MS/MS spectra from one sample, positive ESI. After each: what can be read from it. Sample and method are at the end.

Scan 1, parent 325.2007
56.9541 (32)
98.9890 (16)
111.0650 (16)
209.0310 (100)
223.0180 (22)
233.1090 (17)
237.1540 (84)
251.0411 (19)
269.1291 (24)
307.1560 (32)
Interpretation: No annotation. RT = 12.9 min

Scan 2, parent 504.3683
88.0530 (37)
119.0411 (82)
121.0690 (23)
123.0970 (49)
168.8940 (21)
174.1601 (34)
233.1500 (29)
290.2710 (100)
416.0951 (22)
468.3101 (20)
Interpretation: Tentative composition C30H50NO5+. RT = 12.9 min

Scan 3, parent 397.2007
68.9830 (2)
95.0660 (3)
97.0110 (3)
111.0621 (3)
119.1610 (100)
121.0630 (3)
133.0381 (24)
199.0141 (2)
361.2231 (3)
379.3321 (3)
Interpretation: The ion is C24H29O5+. This scan alone may not settle the call. Some main peaks are unassigned, so the spectrum may be mixed. RT = 12.9 min

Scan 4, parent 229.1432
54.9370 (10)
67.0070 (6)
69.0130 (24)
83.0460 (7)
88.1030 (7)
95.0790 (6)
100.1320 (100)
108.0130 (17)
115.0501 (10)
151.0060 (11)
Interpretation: Tentative composition C12H21O4+. This ion alone may not settle the call. Some main peaks are unassigned, so the spectrum may be mixed. RT = 12.9 min

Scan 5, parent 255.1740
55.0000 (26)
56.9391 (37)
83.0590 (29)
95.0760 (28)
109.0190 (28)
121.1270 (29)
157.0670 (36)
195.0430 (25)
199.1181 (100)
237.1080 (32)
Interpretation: No annotation. RT = 12.9 min

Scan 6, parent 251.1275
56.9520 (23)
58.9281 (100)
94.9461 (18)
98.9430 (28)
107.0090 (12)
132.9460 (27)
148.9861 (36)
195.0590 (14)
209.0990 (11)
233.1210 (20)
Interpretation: Tentative composition C14H19O4+. This scan alone may not settle the call. Some main peaks are unassigned, so the spectrum may be mixed. RT = 12.9 min

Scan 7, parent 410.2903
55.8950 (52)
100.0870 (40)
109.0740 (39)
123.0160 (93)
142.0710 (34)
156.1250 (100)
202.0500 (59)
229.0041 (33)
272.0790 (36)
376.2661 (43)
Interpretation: No annotation. RT = 12.9 min

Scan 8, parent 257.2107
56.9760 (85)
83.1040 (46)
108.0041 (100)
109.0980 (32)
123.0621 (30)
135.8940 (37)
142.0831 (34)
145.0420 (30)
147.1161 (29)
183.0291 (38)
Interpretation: No confident match or formula. RT = 12.9 min

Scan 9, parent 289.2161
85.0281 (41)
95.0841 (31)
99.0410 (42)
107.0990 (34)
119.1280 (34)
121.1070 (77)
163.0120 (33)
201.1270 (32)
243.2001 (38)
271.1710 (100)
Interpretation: Not annotated. RT = 12.9 min

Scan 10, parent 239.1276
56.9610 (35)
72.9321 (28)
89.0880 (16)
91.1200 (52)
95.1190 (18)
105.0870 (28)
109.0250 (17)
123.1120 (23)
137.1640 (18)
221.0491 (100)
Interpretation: Tentative composition C13H19O4+. This ion alone may not settle the call. Some main peaks are unassigned, so the spectrum may be mixed. RT = 12.9 min

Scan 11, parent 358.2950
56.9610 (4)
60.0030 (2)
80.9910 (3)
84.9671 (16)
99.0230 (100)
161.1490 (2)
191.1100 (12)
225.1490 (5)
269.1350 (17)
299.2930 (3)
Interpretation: Formula candidates: C20H40NO4+ (score 0.18, explains 27%). RT = 13.0 min

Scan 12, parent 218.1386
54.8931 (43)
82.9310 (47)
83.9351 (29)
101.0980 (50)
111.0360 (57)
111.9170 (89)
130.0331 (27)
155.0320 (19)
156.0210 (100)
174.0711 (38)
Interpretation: Tentative composition C10H20NO4+. Some main peaks are unassigned, so the spectrum may be mixed. RT = 13.0 min

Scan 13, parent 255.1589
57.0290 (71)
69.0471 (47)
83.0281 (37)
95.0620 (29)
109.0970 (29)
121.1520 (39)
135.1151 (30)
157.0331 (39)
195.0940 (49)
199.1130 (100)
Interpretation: No confident match or formula. RT = 13.0 min

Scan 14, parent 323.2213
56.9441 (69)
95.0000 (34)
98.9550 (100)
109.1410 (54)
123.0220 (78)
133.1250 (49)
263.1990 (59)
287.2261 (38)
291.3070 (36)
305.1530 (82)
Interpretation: Neutral losses: C2H4O2 to 263.1990. RT = 13.0 min

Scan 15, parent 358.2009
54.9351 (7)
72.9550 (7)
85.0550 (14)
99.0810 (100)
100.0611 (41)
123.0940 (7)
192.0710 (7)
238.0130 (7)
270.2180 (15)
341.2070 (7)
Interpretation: Tentative composition C21H28NO4+. Estimated probability 0.56. RT = 13.0 min.
Peak assignments: 99.0810 C6H11O+

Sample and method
Sample origin: Homo sapiens
Acquired on: Orbitrap Eclipse
Run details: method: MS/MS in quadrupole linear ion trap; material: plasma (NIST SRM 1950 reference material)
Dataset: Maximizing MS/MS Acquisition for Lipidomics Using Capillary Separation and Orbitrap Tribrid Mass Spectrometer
